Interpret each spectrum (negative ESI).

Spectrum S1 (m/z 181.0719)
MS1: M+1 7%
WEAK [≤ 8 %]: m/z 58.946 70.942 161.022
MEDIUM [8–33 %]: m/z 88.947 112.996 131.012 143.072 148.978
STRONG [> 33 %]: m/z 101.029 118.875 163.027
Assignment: Tentative composition C6H13O6-. This scan alone may not settle the call. Much of the strong signal is not assigned to this ion. It comes off at 63.0 min. Collision energy 35.

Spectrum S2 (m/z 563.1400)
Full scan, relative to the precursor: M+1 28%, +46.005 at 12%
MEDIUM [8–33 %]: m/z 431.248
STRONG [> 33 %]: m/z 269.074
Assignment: Tentative composition C26H27O14-. This scan alone may not settle the call. Much of the strong signal is not assigned to this ion. It comes off at 63.2 min. Collision energy 35.

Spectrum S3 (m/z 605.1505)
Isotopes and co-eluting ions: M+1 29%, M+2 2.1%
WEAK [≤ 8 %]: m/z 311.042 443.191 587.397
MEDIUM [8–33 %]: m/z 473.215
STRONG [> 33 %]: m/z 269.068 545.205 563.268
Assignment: Composition C28H29O15-; not identified further. This scan alone may not settle the call. Much of the strong signal is not assigned to this ion. It comes off at 63.6 min. Collision energy 35.

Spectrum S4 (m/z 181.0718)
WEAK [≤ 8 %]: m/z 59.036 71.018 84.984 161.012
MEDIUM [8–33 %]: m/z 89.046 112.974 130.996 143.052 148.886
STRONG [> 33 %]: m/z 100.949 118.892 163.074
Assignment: Tentative composition C6H13O6-. Much of the strong signal is not assigned to this ion. The spectrum may be mixed. It comes off at 63.6 min. Collision energy 35.

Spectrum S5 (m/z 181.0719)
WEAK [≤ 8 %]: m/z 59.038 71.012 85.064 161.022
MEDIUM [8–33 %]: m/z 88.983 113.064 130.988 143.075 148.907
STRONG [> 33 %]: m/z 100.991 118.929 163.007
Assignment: Tentative composition C6H13O6-. This scan alone may not settle the call. Much of the strong signal is not assigned to this ion. It comes off at 64.3 min. Collision energy 35.

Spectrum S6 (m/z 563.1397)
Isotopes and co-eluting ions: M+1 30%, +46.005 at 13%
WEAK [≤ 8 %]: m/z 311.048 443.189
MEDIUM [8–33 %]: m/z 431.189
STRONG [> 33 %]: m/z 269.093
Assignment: Composition C26H27O14-; not identified further. This scan alone may not settle the call. Much of the strong signal is not assigned to this ion. It comes off at 64.6 min. Collision energy 35.

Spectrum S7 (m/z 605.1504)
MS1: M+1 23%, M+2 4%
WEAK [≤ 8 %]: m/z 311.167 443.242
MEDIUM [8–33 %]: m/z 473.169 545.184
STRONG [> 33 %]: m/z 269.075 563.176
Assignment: Tentative composition C28H29O15-. This scan alone may not settle the call. Much of the strong signal is not assigned to this ion. It comes off at 64.9 min. Collision energy 35.

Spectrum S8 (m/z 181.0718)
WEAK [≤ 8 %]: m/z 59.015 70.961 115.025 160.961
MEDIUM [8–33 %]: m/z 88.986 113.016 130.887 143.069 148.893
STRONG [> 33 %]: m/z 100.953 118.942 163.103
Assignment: Tentative composition C6H13O6-. Much of the strong signal is not assigned to this ion. The spectrum may be mixed. It comes off at 64.9 min. Collision energy 35.

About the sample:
Listed for the study as a whole: Petroselinum crispum, blank sample
Instrument: LTQ-FT (Thermo Fisher Scientific)
Sample metadata: treatment: greenhouse grown, 15N labeled; tissue: shoot; cultivar: Paramount
Project: LC-MS analysis of parsley
